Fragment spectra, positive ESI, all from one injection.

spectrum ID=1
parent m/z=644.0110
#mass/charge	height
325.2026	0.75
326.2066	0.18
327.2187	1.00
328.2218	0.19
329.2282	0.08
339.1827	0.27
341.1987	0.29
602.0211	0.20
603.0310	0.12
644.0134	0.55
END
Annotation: Likely inorganic or metal-containing ion. This scan alone may not settle the call. Confidence 0.78. RT = 1 s

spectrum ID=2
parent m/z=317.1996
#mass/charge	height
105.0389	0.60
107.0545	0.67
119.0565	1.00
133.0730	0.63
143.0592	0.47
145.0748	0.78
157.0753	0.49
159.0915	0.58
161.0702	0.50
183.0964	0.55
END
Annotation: Fragments with one fitting formula: 159.0915 C10H11N2+. Often a marker: 159.0915 (tryptophan immonium); isomers are possible. Formula: undetermined. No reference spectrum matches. RT = 3 s

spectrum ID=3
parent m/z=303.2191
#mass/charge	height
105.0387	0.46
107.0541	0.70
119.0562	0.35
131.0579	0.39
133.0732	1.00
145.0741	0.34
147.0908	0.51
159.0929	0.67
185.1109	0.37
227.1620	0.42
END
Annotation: Formula: undetermined. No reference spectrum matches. RT = 9 s

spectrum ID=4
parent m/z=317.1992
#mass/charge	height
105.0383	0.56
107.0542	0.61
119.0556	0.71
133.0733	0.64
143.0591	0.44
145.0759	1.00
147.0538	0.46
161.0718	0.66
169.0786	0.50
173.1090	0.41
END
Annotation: Fragments with one fitting formula: 145.0759 C9H9N2+. Formula: undetermined. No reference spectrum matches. RT = 77 s

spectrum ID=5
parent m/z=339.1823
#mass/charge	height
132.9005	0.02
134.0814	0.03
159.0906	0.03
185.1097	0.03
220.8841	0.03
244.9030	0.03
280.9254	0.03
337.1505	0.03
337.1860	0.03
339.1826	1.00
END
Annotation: Ion formula probably C19H23N4O2+. This scan alone may not settle the call. RT = 265 s

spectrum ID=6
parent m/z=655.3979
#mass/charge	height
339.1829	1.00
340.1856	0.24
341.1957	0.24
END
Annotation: The ion is C40H56NaO6+. RT = 267 s

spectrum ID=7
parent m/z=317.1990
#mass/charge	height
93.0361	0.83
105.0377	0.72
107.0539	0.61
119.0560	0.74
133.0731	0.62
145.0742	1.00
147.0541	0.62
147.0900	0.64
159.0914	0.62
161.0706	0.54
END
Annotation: Fragments with one fitting formula: 159.0914 C10H11N2+. Often a marker: 159.0914 (tryptophan immonium); isomers are possible. Formula: undetermined. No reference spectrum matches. RT = 271 s

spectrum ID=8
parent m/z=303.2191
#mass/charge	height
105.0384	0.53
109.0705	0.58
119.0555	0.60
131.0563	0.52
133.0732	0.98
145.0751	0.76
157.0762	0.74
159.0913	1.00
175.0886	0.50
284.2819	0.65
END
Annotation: Fragments with one fitting formula: 159.0913 C10H11N2+, 157.0762 C10H9N2+. Often a marker: 159.0913 (tryptophan immonium); isomers are possible. Formula: undetermined. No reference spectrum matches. RT = 280 s

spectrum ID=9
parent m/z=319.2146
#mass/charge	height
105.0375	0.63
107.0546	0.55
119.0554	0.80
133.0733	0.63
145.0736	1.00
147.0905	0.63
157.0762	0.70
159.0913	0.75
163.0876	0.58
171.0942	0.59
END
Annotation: Fragments with one fitting formula: 159.0913 C10H11N2+, 157.0762 C10H9N2+. Often a marker: 159.0913 (tryptophan immonium); isomers are possible. Formula: undetermined. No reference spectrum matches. RT = 281 s

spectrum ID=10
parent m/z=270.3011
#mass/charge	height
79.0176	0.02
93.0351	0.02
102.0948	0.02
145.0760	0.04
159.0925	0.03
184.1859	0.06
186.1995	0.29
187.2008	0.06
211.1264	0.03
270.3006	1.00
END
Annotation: Formula: undetermined. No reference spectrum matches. RT = 298 s

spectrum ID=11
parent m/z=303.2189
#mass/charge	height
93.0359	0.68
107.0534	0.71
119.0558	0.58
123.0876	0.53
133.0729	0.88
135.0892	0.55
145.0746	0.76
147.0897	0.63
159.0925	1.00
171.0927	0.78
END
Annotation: Formula: undetermined. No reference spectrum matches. RT = 334 s

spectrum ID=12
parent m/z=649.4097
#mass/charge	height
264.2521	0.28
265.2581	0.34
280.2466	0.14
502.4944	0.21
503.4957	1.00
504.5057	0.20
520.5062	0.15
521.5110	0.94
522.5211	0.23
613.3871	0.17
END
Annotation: Ion formula probably C40H57O7+. This scan alone may not settle the call. Much of the strong signal is not assigned to this ion. RT = 377 s

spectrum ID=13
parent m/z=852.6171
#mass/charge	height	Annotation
113.1019	0.09
141.1406	0.09
155.1553	0.08
184.0540	0.08
428.3110	0.12
665.5873	0.09	C45H77O3+ (C3H10NO6P lost)
666.5996	0.08
667.6050	1.00
668.6056	0.48
669.6109	0.17
END
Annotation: Ion formula probably C48H87NO9P+. Confidence 0.52. RT = 407 s

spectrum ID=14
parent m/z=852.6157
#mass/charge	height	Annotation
85.0669	0.08
99.0821	0.05
113.1011	0.06
127.1194	0.07
184.0507	0.12
428.3092	0.09
665.5856	0.08
667.6033	1.00	C45H79O3+ (C3H8NO6P lost)
668.6069	0.54
669.6121	0.18
END
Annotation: Ion formula probably C48H87NO9P+. Confidence 0.52. RT = 441 s

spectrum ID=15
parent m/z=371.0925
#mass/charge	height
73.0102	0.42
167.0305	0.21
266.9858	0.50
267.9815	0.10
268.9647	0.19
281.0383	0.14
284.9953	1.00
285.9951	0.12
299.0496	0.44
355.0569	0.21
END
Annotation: Formula: undetermined. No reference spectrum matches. RT = 466 s

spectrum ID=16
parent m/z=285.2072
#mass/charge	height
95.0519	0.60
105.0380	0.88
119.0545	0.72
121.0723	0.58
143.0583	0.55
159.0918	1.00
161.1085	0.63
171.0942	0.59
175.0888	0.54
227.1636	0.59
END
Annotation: Fragments with one fitting formula: 159.0918 C10H11N2+. Often a marker: 159.0918 (tryptophan immonium); isomers are possible. Formula: undetermined. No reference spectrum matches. RT = 469 s

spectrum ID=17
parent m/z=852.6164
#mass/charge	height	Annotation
85.0660	0.08
127.1180	0.05
141.1368	0.06
184.0518	0.20
425.3055	0.05	C28H41O3+
428.3079	0.05
665.5876	0.08	C45H77O3+ (C3H10NO6P lost)
667.6035	1.00	C45H79O3+ (C3H8NO6P lost)
668.6062	0.68
669.6120	0.19
END
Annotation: Ion formula probably C48H87NO9P+. Confidence 0.52. RT = 480 s

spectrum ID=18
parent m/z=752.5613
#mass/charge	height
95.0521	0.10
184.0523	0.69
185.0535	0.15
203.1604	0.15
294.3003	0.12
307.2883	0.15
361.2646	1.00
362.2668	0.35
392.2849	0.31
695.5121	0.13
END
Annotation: Ion formula probably C43H79NO7P+. This scan alone may not settle the call. Confidence 0.72. RT = 496 s

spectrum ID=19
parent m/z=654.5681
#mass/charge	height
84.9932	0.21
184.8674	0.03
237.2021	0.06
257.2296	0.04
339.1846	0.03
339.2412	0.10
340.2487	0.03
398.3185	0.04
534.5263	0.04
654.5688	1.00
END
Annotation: Formula: undetermined. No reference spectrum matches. RT = 503 s

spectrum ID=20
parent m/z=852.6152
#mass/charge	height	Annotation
85.0663	0.10
141.1362	0.06
169.1723	0.05
184.0501	0.11
428.3073	0.08
665.5903	0.11
666.5933	0.05
667.6026	1.00	C45H79O3+ (C3H8NO6P lost)
668.6066	0.53
669.6067	0.09
END
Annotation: Ion formula probably C48H87NO9P+. Confidence 0.52. RT = 511 s

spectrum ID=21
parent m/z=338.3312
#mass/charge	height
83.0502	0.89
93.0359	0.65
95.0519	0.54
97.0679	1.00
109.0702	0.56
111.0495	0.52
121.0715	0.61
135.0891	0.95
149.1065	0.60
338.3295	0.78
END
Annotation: Formula: undetermined. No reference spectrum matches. RT = 522 s

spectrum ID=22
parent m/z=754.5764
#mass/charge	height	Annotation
184.0518	0.47
330.2690	0.17
349.1839	0.14
361.2622	0.45	C22H35NO3+•
362.2667	0.18
392.2842	0.14
613.5570	1.00	C41H73O3+ (C2H8NO4P lost)
614.5563	0.46
687.4814	0.28
688.4794	0.11
END
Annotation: Tentatively the lipid PE O-38:4 (C43H80NO7P, [M+H]+). Confidence 0.52. RT = 536 s

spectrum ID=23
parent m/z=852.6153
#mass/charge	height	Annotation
85.0659	0.08
184.0515	0.13
425.2966	0.04
428.3117	0.07
665.5922	0.10
666.5884	0.06
667.6044	1.00	C45H79O3+ (C3H8NO6P lost)
668.6057	0.55
669.6124	0.13
687.4841	0.08
END
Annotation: Ion formula probably C48H87NO9P+. Confidence 0.52. RT = 547 s

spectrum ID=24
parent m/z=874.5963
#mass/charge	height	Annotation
120.9358	0.09
207.9776	1.00	C6H4NNaO4P+
667.5964	0.20
668.6080	0.10
685.6133	0.11	C45H81O4+ (C3H5NNaO5P lost)
686.6147	0.23
759.5323	0.20
787.5693	0.12
818.6131	0.11
874.5970	0.46	C48H86NNaO9P+ precursor
END
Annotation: Tentatively the lipid PS O-42:5 (C48H86NO9P, [M+Na]+). This ion alone may not settle the call. Confidence 0.65. RT = 563 s

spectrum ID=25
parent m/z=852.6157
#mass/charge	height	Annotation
141.1356	0.08
184.0504	0.41
415.3128	0.11
425.2951	0.10
428.3070	0.09
665.5875	0.28	C45H77O3+ (C3H10NO6P lost)
666.5925	0.18	C41H81NO3P+ (C7H6O6 lost)
667.6020	1.00	C45H79O3+ (C3H8NO6P lost)
668.6088	0.60	C41H83NO3P+ (C7H4O6 lost)
669.6129	0.12
END
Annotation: Ion formula probably C48H87NO9P+. Confidence 0.52. RT = 585 s

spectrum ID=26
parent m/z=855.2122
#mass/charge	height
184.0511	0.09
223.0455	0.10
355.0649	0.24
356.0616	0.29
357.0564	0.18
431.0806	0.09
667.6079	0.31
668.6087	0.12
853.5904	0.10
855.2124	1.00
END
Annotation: Ion formula probably C42H40NaO18+. RT = 613 s

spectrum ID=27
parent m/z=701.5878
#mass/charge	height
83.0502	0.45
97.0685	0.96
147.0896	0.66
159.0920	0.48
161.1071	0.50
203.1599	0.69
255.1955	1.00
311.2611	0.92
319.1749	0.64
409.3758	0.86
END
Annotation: Fragments with one fitting formula: 161.1071 C10H13N2+, 159.0920 C10H11N2+. Often a marker: 159.0920 (tryptophan immonium); isomers are possible. Formula: undetermined. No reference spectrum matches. RT = 637 s

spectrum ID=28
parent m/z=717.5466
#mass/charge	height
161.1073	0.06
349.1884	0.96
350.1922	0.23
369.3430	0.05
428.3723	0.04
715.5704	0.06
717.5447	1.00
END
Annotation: Fragments with one fitting formula: 161.1073 C10H13N2+. Ranked ion formulas (unconfirmed): C39H77N2O7S+ 0.12. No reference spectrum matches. RT = 652 s

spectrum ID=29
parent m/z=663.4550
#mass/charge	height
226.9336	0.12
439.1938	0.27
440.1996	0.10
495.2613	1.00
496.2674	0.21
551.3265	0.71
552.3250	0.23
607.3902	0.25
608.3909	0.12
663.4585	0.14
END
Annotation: The ion is C42H64O4P+. This scan alone may not settle the call. RT = 663 s

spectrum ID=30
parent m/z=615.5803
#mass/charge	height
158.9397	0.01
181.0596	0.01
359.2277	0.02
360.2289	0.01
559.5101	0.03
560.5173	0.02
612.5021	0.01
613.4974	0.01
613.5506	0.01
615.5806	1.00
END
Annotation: Likely inorganic or metal-containing ion. This scan alone may not settle the call. Confidence 0.78. RT = 666 s

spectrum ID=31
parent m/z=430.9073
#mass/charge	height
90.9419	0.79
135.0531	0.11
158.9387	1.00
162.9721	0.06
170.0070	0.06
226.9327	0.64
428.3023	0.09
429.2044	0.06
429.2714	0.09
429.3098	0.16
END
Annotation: Likely inorganic or metal-containing ion. Confidence 0.80. RT = 726 s

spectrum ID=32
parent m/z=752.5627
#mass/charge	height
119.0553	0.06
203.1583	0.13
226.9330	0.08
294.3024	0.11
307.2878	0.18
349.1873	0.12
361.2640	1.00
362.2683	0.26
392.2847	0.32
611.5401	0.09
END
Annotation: Ion formula probably C43H79NO7P+. This scan alone may not settle the call. RT = 730 s

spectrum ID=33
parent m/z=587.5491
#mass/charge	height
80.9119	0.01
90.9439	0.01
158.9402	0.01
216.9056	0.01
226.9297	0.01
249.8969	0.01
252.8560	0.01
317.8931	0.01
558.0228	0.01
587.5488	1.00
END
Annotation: Likely inorganic or metal-containing ion. Confidence 0.65. RT = 730 s

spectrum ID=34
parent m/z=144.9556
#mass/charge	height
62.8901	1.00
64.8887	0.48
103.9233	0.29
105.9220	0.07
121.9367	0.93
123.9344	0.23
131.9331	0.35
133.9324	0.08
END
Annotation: Likely inorganic or metal-containing ion. Confidence 0.80. RT = 733 s

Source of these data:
Mass spectrometer: maXis
Run type: blank
Method: C18 reverse phase, ESI positive, maXis
Project: Sarcophyton coral samples from Palau
